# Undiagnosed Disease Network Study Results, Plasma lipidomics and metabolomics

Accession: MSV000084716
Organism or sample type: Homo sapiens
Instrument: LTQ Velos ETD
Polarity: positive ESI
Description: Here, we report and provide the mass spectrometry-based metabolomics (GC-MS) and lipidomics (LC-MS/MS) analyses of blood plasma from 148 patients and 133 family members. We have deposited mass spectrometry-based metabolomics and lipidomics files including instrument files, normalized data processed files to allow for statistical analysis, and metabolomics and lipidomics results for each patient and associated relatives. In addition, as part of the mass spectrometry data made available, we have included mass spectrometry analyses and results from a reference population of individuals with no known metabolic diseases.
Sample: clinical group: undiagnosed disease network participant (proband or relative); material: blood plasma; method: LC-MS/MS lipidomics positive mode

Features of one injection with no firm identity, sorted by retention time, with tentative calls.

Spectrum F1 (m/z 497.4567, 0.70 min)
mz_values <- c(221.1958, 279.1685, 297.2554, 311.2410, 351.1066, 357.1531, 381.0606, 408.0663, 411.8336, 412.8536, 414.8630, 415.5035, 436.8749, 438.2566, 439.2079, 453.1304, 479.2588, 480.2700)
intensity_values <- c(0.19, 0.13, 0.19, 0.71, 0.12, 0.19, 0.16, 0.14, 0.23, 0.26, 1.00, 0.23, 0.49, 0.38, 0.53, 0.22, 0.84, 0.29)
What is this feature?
Tentative composition C31H61O4+. This scan alone may not settle the call. Some main peaks are unassigned, so the spectrum may be mixed.

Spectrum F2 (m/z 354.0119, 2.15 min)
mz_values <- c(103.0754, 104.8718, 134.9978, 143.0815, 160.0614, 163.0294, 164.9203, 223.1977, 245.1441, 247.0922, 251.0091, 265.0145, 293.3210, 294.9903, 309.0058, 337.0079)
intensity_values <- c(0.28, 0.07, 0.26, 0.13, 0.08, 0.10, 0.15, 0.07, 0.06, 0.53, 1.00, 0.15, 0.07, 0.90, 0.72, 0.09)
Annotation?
By mass alone: 160.0614 C7H6N5+, 143.0815 C6H11N2O2+, 103.0754 C5H11O2+.

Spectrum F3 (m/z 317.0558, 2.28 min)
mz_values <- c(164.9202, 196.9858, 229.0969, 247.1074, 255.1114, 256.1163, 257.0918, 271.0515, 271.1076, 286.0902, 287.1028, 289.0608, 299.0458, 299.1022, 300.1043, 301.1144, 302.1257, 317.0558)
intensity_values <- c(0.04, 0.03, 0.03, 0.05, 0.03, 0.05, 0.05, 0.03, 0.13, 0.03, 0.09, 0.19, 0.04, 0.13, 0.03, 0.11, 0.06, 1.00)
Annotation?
Mass differences fit H2O to 299.0458, CO to 289.0608, CH2O2 to 271.0515.

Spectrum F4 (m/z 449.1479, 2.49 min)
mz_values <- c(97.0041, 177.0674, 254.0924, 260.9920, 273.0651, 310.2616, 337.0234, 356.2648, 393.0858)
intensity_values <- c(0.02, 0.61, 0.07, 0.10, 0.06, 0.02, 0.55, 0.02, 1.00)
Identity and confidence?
Mass differences fit C4H8 to 393.0858.

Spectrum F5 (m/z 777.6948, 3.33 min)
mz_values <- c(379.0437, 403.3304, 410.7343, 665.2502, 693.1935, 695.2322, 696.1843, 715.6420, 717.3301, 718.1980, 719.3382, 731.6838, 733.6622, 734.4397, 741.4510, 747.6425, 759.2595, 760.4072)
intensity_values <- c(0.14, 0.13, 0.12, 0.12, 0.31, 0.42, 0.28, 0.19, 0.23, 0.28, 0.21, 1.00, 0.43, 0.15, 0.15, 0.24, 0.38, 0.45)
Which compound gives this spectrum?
The ion is C47H94NaO6+. This scan alone may not settle the call. Some main peaks are unassigned, so the spectrum may be mixed.

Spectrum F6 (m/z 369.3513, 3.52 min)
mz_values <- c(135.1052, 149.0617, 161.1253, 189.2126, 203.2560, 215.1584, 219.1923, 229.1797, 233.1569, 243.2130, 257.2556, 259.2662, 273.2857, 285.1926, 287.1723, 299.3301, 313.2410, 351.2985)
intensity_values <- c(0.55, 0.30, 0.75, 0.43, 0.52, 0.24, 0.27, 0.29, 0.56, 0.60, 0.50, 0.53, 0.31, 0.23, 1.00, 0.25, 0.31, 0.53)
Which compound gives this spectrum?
The ion is C27H45+. This scan alone may not settle the call. Some main peaks are unassigned, so the spectrum may be mixed.

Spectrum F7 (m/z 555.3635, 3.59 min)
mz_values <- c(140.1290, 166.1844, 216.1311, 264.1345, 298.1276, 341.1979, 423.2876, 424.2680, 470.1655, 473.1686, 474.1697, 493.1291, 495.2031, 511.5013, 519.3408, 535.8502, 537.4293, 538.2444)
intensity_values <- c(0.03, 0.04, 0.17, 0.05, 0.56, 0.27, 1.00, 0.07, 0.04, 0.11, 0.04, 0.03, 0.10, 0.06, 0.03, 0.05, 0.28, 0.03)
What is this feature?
Tentative composition C32H52NaO6+.

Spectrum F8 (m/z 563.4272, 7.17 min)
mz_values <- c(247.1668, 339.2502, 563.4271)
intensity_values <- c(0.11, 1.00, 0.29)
ann <- c("C14H24NaO2+", "C18H36NaO4+", "C32H60NaO6+ precursor")
Best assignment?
Tentative composition C32H60NaO6+. Confidence 0.69.

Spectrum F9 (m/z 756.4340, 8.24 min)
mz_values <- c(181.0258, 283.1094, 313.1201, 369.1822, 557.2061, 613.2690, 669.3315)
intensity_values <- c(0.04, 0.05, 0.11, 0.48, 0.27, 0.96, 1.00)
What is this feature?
Formula candidates: C33H67NNaO16+, score 0.17.

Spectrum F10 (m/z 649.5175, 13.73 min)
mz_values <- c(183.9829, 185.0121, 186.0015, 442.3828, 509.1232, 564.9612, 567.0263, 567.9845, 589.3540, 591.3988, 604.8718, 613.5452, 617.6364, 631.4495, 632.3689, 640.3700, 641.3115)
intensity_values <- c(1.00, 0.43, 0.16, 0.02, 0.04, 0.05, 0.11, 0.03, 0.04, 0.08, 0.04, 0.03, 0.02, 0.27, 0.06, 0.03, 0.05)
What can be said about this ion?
Tentative composition C35H72N2O6P+. The selected precursor is its M+2 isotope peak.

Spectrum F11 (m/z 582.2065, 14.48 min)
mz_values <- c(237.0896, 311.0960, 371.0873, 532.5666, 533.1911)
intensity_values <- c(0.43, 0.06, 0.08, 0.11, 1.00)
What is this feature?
Formula candidates: C25H38NNaO11P+, score 0.17.

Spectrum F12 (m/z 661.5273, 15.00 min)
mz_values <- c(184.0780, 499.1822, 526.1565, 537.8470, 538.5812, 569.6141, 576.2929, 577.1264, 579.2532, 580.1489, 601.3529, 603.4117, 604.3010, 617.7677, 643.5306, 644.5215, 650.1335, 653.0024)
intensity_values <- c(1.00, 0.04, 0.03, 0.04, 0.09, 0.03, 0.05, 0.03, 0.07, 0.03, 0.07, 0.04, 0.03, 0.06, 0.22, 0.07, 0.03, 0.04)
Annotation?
Tentative composition C36H74N2O6P+. Some main peaks are unassigned, so the spectrum may be mixed.

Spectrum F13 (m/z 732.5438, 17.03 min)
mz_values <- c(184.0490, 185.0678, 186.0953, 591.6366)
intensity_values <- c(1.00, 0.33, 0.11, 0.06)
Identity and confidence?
Tentative composition C40H77NO8P+. The selected precursor is its M+2 isotope peak. Confidence 0.67.

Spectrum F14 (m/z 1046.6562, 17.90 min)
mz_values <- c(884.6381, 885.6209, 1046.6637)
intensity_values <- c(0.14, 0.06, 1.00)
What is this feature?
Tentative composition C52H97NNaO18+. This scan alone may not settle the call.

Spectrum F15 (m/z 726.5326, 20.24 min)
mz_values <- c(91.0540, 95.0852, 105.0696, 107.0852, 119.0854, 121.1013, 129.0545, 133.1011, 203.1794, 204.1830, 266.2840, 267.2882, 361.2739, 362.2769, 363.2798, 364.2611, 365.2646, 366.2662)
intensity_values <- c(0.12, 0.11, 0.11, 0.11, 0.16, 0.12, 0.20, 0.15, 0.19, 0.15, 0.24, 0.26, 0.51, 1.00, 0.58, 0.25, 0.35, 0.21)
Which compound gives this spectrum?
Tentative composition C41H75NO7P+. The selected precursor is its M+2 isotope peak. Confidence 0.65.

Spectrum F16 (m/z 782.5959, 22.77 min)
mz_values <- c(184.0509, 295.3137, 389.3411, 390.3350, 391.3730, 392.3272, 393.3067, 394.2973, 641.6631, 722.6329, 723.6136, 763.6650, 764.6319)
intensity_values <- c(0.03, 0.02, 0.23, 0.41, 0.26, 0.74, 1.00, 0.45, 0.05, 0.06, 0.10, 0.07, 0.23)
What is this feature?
Tentative composition C45H83NO7P+. The selected precursor is its M+2 isotope peak.

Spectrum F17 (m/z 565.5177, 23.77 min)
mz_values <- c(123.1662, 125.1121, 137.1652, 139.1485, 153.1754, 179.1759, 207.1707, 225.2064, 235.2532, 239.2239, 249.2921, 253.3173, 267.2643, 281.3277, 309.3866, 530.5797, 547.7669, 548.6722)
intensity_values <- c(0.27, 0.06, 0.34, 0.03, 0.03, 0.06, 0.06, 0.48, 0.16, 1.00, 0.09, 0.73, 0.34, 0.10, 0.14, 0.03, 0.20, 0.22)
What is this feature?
Tentative composition C36H69O4+.

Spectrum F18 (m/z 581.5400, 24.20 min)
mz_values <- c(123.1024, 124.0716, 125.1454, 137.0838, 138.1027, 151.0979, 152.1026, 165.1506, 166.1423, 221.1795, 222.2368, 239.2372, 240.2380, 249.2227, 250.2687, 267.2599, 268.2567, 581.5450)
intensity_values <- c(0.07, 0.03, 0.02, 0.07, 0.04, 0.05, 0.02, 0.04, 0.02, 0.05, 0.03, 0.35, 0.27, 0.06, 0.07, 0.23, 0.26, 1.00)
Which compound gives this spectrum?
Tentative composition C37H71O4+. The selected precursor is its M+2 isotope peak.

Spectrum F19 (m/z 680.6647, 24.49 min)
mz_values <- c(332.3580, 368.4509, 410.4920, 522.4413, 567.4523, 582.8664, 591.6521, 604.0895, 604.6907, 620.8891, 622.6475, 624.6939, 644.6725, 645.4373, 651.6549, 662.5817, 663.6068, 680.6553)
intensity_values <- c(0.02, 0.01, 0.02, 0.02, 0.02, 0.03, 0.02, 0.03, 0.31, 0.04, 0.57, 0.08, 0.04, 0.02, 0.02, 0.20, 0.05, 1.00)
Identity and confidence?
Reads as inorganic or metal-containing ion. Confidence 0.65.

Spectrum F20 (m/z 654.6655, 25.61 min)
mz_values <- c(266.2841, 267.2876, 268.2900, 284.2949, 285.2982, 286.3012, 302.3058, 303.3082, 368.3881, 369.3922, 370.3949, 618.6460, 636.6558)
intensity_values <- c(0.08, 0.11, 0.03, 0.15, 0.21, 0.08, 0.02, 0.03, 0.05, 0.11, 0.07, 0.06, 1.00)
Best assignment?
Tentative composition C42H86NO3+. The selected precursor is its M+2 isotope peak.

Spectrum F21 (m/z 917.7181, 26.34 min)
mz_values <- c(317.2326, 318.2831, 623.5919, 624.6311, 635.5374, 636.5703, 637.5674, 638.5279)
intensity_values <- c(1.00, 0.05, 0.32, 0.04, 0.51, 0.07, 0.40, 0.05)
ann <- c("C17H33O5+", NA, NA, NA, NA, NA, NA, NA)
What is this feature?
Tentative composition C57H98NaO7+.

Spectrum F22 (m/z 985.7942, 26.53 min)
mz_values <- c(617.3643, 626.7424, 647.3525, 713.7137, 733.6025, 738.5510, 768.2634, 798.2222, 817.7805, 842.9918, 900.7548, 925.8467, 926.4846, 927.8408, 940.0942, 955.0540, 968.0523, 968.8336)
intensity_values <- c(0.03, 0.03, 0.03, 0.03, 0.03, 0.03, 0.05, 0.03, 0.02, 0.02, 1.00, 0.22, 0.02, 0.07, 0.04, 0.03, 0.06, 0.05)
ann <- c(NA, NA, NA, NA, NA, NA, NA, NA, NA, NA, "C60H100O5+•", NA, NA, NA, NA, NA, NA, NA)
What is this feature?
Tentative composition C63H105N2O6+. Another ion of the same compound would help confirm this. Confidence 0.58.

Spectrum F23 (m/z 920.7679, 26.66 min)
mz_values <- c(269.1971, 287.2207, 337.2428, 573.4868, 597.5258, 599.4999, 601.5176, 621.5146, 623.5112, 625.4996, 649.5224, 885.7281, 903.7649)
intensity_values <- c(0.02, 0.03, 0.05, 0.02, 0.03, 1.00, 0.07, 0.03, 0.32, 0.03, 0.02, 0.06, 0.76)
ann <- c(NA, NA, NA, NA, NA, NA, "C39H69O4+", NA, "C37H69NO6+•", NA, NA, NA, "C59H101NO5+•")
Identity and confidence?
Tentative composition C59H102NO6+. Class: Glycerolipids. Confidence 0.86.

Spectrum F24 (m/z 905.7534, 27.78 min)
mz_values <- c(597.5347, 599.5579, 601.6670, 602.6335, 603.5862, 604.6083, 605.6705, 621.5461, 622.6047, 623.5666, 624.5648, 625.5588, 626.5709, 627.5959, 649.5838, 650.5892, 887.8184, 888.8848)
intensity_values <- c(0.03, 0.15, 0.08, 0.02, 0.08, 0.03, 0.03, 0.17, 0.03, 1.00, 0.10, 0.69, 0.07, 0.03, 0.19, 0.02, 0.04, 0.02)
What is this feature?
Tentative composition C59H101O6+. This scan alone may not settle the call.
